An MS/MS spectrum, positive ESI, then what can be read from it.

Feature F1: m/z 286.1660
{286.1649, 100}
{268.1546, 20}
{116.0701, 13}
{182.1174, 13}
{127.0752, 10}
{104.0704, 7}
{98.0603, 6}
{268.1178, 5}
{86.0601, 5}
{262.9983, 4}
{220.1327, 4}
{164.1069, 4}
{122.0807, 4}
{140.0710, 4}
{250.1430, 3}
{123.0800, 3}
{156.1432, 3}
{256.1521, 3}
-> Neutral losses: H2O to 268.1546. By mass alone: 164.1069 C10H14NO+, 140.0710 C7H10NO2+, 127.0752 C7H11O2+, 122.0807 C4H12NO3+, 116.0701 C5H10NO2+, 104.0704 C4H10NO2+, 98.0603 C5H8NO+, 86.0601 C4H8NO+. RT = 0.5 min

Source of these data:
Source given for the study: Homo sapiens
Instrument: Q Exactive
This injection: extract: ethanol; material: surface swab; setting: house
Dataset: Homechem LCMS data
Accession: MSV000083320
